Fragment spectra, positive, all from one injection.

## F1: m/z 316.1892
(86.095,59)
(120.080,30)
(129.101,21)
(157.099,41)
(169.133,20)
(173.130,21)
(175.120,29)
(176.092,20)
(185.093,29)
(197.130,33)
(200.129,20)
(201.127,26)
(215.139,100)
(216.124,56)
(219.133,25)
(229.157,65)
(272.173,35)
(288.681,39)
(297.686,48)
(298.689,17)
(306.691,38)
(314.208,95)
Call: Likely formula C14H25N3O5 ([M+H]+, ion C14H26N3O5+). RT 2.0 min.

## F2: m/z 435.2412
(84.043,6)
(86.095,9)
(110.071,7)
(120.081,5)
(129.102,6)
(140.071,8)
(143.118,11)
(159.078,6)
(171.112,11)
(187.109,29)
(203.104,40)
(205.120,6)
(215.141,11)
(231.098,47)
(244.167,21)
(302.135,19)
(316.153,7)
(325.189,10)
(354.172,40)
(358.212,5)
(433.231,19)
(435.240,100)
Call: Low-mass fragments fit 143.118 C7H15N2O+, 140.071 C7H10NO2+, 129.102 C6H13N2O+, 120.081 C8H10N+. RT 2.0 min.

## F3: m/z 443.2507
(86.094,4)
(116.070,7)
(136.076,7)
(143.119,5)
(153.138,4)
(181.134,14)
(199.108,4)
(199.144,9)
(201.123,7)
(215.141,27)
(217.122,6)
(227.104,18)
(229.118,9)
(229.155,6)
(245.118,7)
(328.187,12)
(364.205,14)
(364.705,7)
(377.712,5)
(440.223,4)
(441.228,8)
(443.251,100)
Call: Likely formula C20H34N4O7 ([M+H]+, ion C20H35N4O7+). Estimated probability 0.74. RT 2.1 min.
Fragment ions: m/z 116.070 C5H10NO2+ | m/z 136.076 C8H10NO+ | m/z 153.138 C9H17N2+ | m/z 181.134 C10H17N2O+ | m/z 199.108 C9H15N2O3+ | m/z 199.144 C10H19N2O2+ | m/z 201.123 C9H17N2O3+ | m/z 215.141 C13H17N3+• | m/z 217.122 C14H17O2+ | m/z 227.104 C10H15N2O4+ | m/z 229.118 C10H17N2O4+ | m/z 229.155 C11H21N2O3+ | m/z 328.187 C15H26N3O5+ (C5H9NO2 lost) | m/z 364.205 C15H30N3O7+ (C5H5N lost) | m/z 443.251 C20H35N4O7+ (precursor)

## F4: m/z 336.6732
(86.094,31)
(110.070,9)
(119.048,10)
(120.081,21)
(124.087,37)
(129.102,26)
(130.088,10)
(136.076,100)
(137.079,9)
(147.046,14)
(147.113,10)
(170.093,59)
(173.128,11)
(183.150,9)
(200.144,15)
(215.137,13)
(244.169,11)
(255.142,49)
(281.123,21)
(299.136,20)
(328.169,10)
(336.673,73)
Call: Low-mass fragments fit 120.081 C8H10N+, 110.070 C5H8N3+. Possible markers: 120.081 (phenylalanine immonium). RT 2.1 min.

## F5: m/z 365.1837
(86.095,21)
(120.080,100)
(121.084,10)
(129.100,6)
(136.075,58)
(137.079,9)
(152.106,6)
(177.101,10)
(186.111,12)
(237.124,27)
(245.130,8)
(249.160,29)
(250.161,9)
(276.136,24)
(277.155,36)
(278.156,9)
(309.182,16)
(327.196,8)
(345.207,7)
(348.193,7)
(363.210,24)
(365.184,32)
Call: Low-mass fragments fit 120.080 C8H10N+. Possible markers: 120.080 (phenylalanine immonium). RT 2.1 min.

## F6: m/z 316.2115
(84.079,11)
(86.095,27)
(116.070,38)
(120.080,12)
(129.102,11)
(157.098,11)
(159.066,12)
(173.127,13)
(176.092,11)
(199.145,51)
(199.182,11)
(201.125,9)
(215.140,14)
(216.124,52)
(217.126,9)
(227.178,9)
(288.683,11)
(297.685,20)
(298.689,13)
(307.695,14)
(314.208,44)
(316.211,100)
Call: Ion formula probably C16H30NO5+. A better scan would help confirm this. RT 2.1 min.

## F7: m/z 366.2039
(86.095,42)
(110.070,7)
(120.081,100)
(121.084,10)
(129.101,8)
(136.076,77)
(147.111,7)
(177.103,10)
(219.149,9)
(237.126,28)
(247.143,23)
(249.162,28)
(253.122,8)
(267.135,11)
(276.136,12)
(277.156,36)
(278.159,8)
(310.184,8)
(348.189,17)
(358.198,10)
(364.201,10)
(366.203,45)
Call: Likely formula C18H27N3O5 ([M+H]+, ion C18H28N3O5+). Estimated probability 0.86. RT 2.1 min.
Fragment ions: m/z 110.070 C5H8N3+ | m/z 120.081 C8H10N+ | m/z 136.076 C8H10NO+ | m/z 219.149 C13H19N2O+ (C5H9NO4 lost) | m/z 247.143 C14H19N2O2+ (C4H9NO3 lost) | m/z 253.122 C17H17O2+ (CH11N3O3 lost) | m/z 267.135 C13H19N2O4+ (C5H9NO lost) | m/z 276.136 C16H20O4+• | m/z 277.156 C15H21N2O3+ (C3H7NO2 lost) | m/z 348.189 C18H26N3O4+ (H2O lost)

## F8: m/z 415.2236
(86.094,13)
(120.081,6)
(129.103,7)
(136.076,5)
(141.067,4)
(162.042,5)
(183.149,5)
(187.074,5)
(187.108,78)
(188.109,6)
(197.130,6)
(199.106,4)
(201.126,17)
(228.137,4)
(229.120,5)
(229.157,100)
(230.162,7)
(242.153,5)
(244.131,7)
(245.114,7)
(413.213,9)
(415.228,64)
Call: Low-mass fragments fit 136.076 C8H10NO+, 120.081 C8H10N+. RT 2.1 min.

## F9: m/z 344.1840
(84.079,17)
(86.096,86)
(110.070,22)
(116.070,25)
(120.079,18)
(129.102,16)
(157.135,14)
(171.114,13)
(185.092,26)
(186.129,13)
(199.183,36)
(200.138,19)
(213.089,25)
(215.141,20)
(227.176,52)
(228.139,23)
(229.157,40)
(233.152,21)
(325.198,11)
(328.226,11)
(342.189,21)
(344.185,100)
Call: Precursor loses C5H7NO3 to 215.141. Low-mass fragments fit 116.070 C5H10NO2+, 86.096 C5H12N+. Possible markers: 86.096 (leucine or isoleucine immonium). RT 2.1 min.

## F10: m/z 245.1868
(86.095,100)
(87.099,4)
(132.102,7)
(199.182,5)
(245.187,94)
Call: The ion is C12H25N2O3+. A better scan would help confirm this. Some main peaks are unassigned, so the spectrum may be mixed. RT 2.1 min.

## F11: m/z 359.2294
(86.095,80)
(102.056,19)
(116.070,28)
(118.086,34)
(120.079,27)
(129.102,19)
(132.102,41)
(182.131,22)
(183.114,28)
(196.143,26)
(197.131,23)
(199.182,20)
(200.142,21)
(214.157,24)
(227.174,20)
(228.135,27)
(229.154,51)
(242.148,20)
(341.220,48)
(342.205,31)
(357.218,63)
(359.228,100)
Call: The ion is C16H31N4O5+. Estimated probability 0.91. RT 2.1 min.
Fragment ions: m/z 102.056 C4H8NO2+ | m/z 116.070 C5H10NO2+ | m/z 118.086 C5H12NO2+ | m/z 129.102 C6H13N2O+ | m/z 132.102 C6H14NO2+ | m/z 199.182 C11H23N2O+ (C5H8N2O4 lost) | m/z 228.135 C10H18N3O3+ (C6H13NO2 lost) | m/z 229.154 C11H21N2O3+ (C5H10N2O2 lost) | m/z 242.148 C11H20N3O3+ (C5H11NO2 lost) | m/z 341.220 C16H29N4O4+ (H2O lost) | m/z 359.228 C16H31N4O5+ (precursor)

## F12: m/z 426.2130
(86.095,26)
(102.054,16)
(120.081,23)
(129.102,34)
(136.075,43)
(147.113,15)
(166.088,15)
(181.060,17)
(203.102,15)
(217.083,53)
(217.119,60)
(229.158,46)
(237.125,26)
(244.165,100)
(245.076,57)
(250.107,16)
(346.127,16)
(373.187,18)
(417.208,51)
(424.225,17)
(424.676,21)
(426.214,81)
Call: Low-mass fragments fit 120.081 C8H10N+. Possible markers: 120.081 (phenylalanine immonium). RT 2.1 min.

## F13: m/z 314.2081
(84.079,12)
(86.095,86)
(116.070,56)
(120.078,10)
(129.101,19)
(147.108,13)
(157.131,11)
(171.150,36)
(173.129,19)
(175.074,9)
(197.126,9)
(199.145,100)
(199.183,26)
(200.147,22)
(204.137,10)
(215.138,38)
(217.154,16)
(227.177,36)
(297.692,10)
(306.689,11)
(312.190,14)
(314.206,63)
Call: Ion formula probably C15H28N3O4+. A better scan would help confirm this. RT 2.1 min.

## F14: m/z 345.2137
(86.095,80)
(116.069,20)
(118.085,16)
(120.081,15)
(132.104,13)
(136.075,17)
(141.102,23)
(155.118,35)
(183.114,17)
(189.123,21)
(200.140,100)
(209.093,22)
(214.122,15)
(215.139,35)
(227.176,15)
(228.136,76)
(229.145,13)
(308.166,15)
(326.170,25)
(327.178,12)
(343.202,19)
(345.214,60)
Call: Likely formula C15H28N4O5 ([M+H]+, ion C15H29N4O5+). Estimated probability 0.75. RT 2.2 min.
Fragment ions: m/z 120.081 C8H10N+ | m/z 136.075 C8H10NO+ | m/z 141.102 C7H13N2O+ | m/z 155.118 C8H15N2O+ (C7H14N2O4 lost) | m/z 189.123 C8H17N2O3+ (C7H12N2O2 lost) | m/z 200.140 C9H18N3O2+ (C6H11NO3 lost) | m/z 214.122 C14H16NO+ (CH13N3O4 lost) | m/z 215.139 C10H19N2O3+ (C5H10N2O2 lost) | m/z 227.176 C12H23N2O2+ (C3H6N2O3 lost) | m/z 229.145 C13H17N4+ (C2H12O5 lost) | m/z 327.178 C15H25N3O5+• | m/z 345.214 C15H29N4O5+ (precursor)

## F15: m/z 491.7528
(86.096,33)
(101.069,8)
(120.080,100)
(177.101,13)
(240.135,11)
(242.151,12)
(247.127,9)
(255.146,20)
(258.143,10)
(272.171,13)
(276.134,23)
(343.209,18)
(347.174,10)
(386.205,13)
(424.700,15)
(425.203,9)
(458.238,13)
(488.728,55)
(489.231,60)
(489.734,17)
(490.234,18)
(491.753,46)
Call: Low-mass fragments fit 120.080 C8H10N+, 86.096 C5H12N+. Possible markers: 120.080 (phenylalanine immonium), 86.096 (leucine or isoleucine immonium). RT 2.2 min.

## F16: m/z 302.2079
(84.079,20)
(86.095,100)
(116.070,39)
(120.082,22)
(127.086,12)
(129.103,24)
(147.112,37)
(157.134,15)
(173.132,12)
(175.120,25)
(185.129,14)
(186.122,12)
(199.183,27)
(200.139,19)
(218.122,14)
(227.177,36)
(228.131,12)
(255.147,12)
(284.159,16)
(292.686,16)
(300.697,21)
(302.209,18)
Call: The ion is C14H28N3O4+. A better scan would help confirm this. RT 2.2 min.

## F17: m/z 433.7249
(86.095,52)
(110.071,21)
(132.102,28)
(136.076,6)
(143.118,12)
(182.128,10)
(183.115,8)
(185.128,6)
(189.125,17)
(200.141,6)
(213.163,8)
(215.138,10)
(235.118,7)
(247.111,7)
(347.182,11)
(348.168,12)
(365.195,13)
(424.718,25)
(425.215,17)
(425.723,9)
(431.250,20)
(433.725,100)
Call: Low-mass fragments fit 143.118 C7H15N2O+, 136.076 C8H10NO+, 132.102 C6H14NO2+. RT 2.2 min.

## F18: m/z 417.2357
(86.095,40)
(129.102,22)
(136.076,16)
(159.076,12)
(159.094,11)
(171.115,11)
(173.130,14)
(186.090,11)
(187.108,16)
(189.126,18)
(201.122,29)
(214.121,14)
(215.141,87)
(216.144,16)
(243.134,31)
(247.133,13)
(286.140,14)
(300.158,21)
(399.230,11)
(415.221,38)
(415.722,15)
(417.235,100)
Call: Likely formula C18H32N4O7 ([M+H]+, ion C18H33N4O7+). Estimated probability 0.79. RT 2.2 min.
Fragment ions: m/z 129.102 C6H13N2O+ | m/z 136.076 C8H10NO+ | m/z 159.076 C6H11N2O3+ | m/z 187.108 C8H15N2O3+ | m/z 189.126 C13H17O+ | m/z 201.122 C9H17N2O3+ | m/z 215.141 C13H17N3+• | m/z 243.134 C11H19N2O4+ (C7H14N2O3 lost) | m/z 247.133 C15H19O3+ (C3H14N4O4 lost) | m/z 286.140 C12H20N3O5+ (C6H13NO2 lost) | m/z 300.158 C16H20N4O2+• | m/z 417.235 C18H33N4O7+ (precursor)

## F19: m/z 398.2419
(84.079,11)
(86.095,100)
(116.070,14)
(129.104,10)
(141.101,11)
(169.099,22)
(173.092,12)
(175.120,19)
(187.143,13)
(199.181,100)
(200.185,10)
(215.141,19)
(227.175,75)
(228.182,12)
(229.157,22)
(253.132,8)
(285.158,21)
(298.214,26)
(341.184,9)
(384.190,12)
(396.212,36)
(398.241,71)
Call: Low-mass fragments fit 116.070 C5H10NO2+. RT 2.3 min.

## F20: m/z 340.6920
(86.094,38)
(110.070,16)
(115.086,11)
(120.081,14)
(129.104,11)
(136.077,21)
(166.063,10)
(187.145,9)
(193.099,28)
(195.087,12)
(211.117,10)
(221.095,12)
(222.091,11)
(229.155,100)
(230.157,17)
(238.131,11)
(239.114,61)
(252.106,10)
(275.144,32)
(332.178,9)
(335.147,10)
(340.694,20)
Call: Low-mass fragments fit 120.081 C8H10N+, 115.086 C5H11N2O+. RT 2.3 min.

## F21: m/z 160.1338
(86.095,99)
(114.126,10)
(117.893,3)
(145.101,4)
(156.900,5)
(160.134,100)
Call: The ion is C8H18NO2+. A better scan would help confirm this. RT 2.3 min.

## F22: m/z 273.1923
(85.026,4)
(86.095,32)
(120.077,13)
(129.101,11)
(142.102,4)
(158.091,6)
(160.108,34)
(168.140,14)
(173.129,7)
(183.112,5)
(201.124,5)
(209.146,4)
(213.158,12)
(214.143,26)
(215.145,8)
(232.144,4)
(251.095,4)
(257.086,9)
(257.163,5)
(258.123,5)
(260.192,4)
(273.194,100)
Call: Low-mass fragments fit 86.095 C5H12N+. Possible markers: 86.095 (leucine or isoleucine immonium). Formula candidates: C12H25N4O3+ 0.13. RT 2.3 min.

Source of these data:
Organism or sample type: Mus musculus
Acquired on: maXis
Sample metadata: method: reverse phase C18, ESI positive, maXis Impact HD; genotype: Iga knockout; material: feces; strain: C57Bl/6; treatment: high-fat diet; antibiotics: none; health: obese no IgA; time: 11 months; extract: ethanol-water (9:1)
Dataset: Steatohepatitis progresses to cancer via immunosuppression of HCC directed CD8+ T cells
